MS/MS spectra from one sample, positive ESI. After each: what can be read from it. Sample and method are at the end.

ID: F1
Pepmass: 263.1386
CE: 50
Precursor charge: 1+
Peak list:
Masse 70.0650 Int. 1.000 = C4H8N+ (loss of C10H11NO3)
Masse 228.4292 Int. 0.140
Masse 86.0965 Int. 0.051 = C5H12N+ (loss of C9H7NO3)
Masse 59.3755 Int. 0.031
C14H19N2O3+; most likely C14H18N2O3 as [M+H]+. No structure assigned. (p = 0.90). Eluted at 878 s.
Ranked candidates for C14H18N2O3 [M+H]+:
Prolylyphenylalanine, O=C(O)C(Cc1ccccc1)NC(=O)C1CCCN1, p=30%
none of these, p=70%

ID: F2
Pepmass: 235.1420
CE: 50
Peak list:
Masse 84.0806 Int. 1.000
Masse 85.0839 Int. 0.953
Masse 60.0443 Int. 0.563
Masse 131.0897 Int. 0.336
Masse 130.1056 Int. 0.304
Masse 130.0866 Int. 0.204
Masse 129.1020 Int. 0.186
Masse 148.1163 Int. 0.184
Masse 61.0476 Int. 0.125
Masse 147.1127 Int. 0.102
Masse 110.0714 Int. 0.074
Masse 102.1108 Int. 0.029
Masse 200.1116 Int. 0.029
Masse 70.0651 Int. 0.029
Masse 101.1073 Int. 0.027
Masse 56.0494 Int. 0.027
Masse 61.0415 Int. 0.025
Low-mass fragments fit 147.1127 C6H15N2O2+, 130.0866 C6H12NO2+, 129.1020 C6H13N2O+, 84.0806 C5H10N+, 60.0443 C2H6NO+. No formula scored well. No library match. The spectrum may be mixed. Eluted at 878 s.

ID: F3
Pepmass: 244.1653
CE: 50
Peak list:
Masse 70.0650 Int. 1.000 = C4H8N+ (loss of C7H14N2O3)
Masse 84.0807 Int. 0.350 = C5H10N+ (loss of C6H12N2O3)
Masse 147.1128 Int. 0.109 = C6H15N2O2+ (loss of C5H7NO)
Masse 66.9988 Int. 0.075
Ion formula probably C11H22N3O3+. Likely class: Carboxylic acids and derivatives. (p = 0.83). Eluted at 878 s.

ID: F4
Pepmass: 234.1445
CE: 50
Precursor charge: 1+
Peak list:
Masse 84.0806 Int. 1.000 = C5H10N+ (loss of C4H10N2O4)
Masse 60.0443 Int. 0.347 = C2H6NO+ (loss of C7H14N2O3)
Masse 129.1021 Int. 0.285 = C6H13N2O+ (loss of C3H7NO3)
Masse 130.0861 Int. 0.278 = C6H12NO2+ (loss of C3H8N2O2)
Masse 147.1127 Int. 0.181 = C6H15N2O2+ (loss of C3H5NO2)
Masse 234.1443 Int. 0.049 = precursor
Masse 101.1071 Int. 0.036
Likely Seryl-lysine, NCCCCC(NC(=O)C(N)CO)C(=O)O or a close isomer (C9H19N3O4, [M+H]+). Likely class: Carboxylic acids and derivatives. (p = 0.78). Eluted at 878 s.
Ranked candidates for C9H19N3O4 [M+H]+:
Seryl-lysine, NCCCCC(NC(=O)C(N)CO)C(=O)O, p=78%
none of these, p=22%

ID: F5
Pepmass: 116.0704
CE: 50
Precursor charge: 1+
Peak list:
Masse 70.0650 Int. 1.000 = C4H8N+ (loss of CH2O2)
Masse 116.0705 Int. 0.193 = precursor
The ion is C5H10NO2+. May be an in-source fragment. (p = 0.97). Eluted at 878 s.

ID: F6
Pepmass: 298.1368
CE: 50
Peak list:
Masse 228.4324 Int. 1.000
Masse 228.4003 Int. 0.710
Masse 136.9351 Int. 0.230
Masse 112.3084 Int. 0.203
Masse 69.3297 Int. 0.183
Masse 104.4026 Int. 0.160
Ion formula probably C11H21N3NaO5+. This scan alone may not settle the call. Some main peaks are unassigned, so the spectrum may be mixed. Eluted at 879 s.

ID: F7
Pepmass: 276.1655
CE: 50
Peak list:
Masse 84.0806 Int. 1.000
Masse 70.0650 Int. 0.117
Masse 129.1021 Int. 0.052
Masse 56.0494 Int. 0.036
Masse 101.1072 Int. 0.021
Low-mass fragments fit 129.1021 C6H13N2O+, 70.0650 C4H8N+. Candidate ion formulas, none certain: C10H22N5O4+, score 0.15. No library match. The spectrum may be mixed. Eluted at 879 s.

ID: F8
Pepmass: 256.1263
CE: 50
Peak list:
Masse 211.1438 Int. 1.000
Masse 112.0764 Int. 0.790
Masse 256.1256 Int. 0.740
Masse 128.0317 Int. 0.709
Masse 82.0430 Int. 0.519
The ion is C9H19N3NaO4+. Another ion of the same compound would help confirm this. Eluted at 879 s.

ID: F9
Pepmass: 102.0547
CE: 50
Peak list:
Masse 56.0493 Int. 1.000 = C3H6N+ (loss of CH2O2)
Masse 84.0445 Int. 0.140 = C4H6NO+ (loss of H2O)
Masse 102.0545 Int. 0.126 = precursor
The ion is C4H8NO2+. May be an in-source fragment. (p = 1.00). Eluted at 880 s.

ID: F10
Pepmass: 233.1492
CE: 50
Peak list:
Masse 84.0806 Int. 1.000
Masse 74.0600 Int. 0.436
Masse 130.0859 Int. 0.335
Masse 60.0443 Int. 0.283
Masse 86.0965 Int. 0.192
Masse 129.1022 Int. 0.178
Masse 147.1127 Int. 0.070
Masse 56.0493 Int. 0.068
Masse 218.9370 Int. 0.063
Low-mass fragments fit 147.1127 C6H15N2O2+, 130.0859 C6H12NO2+, 129.1022 C6H13N2O+, 86.0965 C5H12N+, 84.0806 C5H10N+, 74.0600 C3H8NO+, 60.0443 C2H6NO+, 56.0493 C3H6N+. No formula scored well. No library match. Eluted at 880 s.

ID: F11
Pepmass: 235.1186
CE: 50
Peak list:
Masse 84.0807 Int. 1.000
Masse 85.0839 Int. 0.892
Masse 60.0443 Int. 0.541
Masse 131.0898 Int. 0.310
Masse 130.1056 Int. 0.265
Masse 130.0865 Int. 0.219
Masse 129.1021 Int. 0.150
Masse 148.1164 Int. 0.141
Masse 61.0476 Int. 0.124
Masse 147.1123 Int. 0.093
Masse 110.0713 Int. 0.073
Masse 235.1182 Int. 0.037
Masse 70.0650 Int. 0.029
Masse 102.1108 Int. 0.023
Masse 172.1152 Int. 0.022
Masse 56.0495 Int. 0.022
Ion formula probably C11H15N4O2+. This scan alone may not settle the call. The spectrum may be mixed. Eluted at 880 s.

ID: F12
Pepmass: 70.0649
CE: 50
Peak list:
Masse 70.0649 Int. 1.000 = precursor
Masse 43.0541 Int. 0.011 = C3H7+ (loss of HCN)
Masse 68.0492 Int. 0.009
Masse 41.0384 Int. 0.006 = C3H5+ (loss of CH3N)
The ion is C4H8N+. (p = 0.99). Eluted at 880 s.

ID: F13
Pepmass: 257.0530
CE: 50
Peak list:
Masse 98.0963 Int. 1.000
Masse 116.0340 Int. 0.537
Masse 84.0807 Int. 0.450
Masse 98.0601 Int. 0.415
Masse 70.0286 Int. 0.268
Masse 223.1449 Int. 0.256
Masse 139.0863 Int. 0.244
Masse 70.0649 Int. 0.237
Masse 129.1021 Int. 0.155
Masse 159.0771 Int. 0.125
Mass differences fit C2H8NO4P to 116.0340. Low-mass fragments fit 116.0340 C4H6NO3+, 98.0601 C5H8NO+, 70.0649 C4H8N+, 70.0286 C3H4NO+. Candidate ion formulas, none certain: C6H14N2O7P+, score 0.17. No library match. The spectrum may be mixed. Eluted at 881 s.

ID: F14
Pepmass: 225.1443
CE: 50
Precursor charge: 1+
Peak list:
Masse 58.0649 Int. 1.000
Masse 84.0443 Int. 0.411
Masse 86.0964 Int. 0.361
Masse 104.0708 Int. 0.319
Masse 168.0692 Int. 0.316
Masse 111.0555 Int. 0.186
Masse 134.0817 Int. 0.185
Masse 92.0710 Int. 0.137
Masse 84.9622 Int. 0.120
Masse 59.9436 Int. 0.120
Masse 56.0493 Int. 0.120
Candidate ion formulas, none certain: C8H21N2O5+, score 0.75. If C8H21N2O5+: peaks explained: 134.0817 C5H12NO3+, 111.0555 C5H7N2O+, 104.0708 C4H10NO2+, 92.0710 C3H10NO2+, 86.0964 C5H12N+, 84.0443 C4H6NO+, 58.0649 C3H8N+, 56.0493 C3H6N+. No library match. The spectrum may be mixed. Eluted at 881 s.

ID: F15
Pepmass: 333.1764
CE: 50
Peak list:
Masse 84.0806 Int. 1.000 = C5H10N+
Masse 129.1019 Int. 0.690 = C6H13N2O+
Masse 91.0541 Int. 0.217 = C7H7+
Masse 58.0649 Int. 0.115 = C3H8N+
Masse 92.0573 Int. 0.103
Masse 241.2708 Int. 0.082
Masse 240.2690 Int. 0.067
Masse 70.0648 Int. 0.057 = C4H8N+
Masse 126.1136 Int. 0.053
Masse 60.9373 Int. 0.050
Masse 91.0609 Int. 0.049
C13H25N4O6+; most likely C13H24N4O6 as [M+H]+. No structure assigned. (p = 0.84). Eluted at 881 s.

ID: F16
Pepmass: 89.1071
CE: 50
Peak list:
Masse 72.0806 Int. 1.000 = C4H10N+ (loss of NH3)
Masse 60.4488 Int. 0.117
Masse 48.7793 Int. 0.110
C4H13N2+; most likely C4H12N2 as [M+H]+. No structure assigned. Likely class: Organonitrogen compounds. This scan alone may not settle the call. (p = 0.75). Eluted at 882 s.
Ranked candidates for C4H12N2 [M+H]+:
Putrescine, NCCCCN, p=13%
1,1-Dimethylethylenediamine, CN(C)CCN, p=3%
N'-methylpropane-1,3-diamine, CNCCCN, p=3%
none of these, p=81%

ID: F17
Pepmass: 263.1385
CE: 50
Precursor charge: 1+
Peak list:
Masse 70.0650 Int. 1.000 = C4H8N+ (loss of C10H11NO3)
Masse 228.4248 Int. 0.136
Masse 86.0968 Int. 0.034
Masse 52.2978 Int. 0.031
Masse 100.6267 Int. 0.031
Masse 222.3997 Int. 0.026
Masse 109.9608 Int. 0.026
Masse 139.3214 Int. 0.024
Ion formula probably C14H19N2O3+. (p = 0.52). Eluted at 883 s.
Ranked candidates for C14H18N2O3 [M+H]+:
Prolylyphenylalanine, O=C(O)C(Cc1ccccc1)NC(=O)C1CCCN1, p=29%
none of these, p=71%

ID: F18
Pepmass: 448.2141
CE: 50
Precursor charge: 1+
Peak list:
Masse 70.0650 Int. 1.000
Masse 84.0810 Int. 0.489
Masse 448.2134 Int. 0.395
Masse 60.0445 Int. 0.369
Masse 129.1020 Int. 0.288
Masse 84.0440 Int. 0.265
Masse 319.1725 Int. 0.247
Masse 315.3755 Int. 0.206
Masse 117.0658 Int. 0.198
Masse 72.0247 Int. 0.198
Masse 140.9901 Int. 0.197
Mass differences fit C5H7NO3 to 319.1725. Low-mass fragments fit 129.1020 C6H13N2O+, 117.0658 C4H9N2O2+, 84.0810 C5H10N+, 84.0440 C4H6NO+, 70.0650 C4H8N+, 60.0445 C2H6NO+. Candidate ion formulas, none certain: C16H30N7O8+, score 0.18. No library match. Eluted at 883 s.

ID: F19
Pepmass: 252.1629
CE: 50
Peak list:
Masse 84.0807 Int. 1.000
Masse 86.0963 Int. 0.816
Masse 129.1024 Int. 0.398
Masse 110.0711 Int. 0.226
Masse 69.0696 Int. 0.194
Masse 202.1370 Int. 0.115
Low-mass fragments fit 86.0963 C5H12N+. No formula scored well. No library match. Eluted at 884 s.

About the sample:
Organism or sample type: Escherichia coli
Acquired on: Thermo Orbitrap Exploris 240
Run details: treatment: untreated growth control; time: 4 h; strain: clinical isolate; material: culture supernatant
Study: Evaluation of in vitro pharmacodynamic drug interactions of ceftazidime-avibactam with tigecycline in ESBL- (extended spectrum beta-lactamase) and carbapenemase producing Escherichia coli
